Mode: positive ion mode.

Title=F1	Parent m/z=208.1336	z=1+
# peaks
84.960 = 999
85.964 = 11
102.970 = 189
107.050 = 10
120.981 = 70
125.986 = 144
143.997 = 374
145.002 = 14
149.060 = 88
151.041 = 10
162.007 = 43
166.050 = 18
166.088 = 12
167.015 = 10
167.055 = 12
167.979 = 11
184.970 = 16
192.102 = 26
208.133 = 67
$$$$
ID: Ion formula probably C12H18NO2+. Much of the strong signal is not assigned to this ion. Eluted at 2.3 min.

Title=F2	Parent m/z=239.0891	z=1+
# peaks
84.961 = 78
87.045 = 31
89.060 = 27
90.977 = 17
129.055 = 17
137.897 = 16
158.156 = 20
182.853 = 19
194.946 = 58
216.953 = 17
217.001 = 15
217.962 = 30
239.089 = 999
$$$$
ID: The ion is C10H16NaO5+. This ion alone may not settle the call. Eluted at 2.3 min.

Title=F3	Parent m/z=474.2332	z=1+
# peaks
81.070 = 77 "C6H9+"
84.082 = 89 "C5H10N+"
89.060 = 71 "C4H9O2+"
99.045 = 80 "C5H7O2+"
102.092 = 80 "C5H12NO+"
115.040 = 90 "C5H7O3+"
123.118 = 394
133.087 = 38
159.067 = 247 "C10H9NO+•"
203.058 = 156 "C11H9NO3+•"
216.123 = 999 "C10H18NO4+"
217.128 = 135
232.932 = 69
260.113 = 658 "C11H18NO6+"
308.902 = 38
474.234 = 494 "C22H36NO10+ (precursor)"
$$$$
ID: Ion formula probably C22H36NO10+. Eluted at 2.3 min.

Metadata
Sample origin: Zea mays with Bacillus subtilis
Acquired on: Q-Exactive
Preparation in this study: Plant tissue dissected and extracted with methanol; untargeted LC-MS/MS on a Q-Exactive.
Run details: material: corn plant tissue; treatment: Bacillus subtilis inoculation; extract: methanol
Title: Corn-Bacillus Interaction V
MassIVE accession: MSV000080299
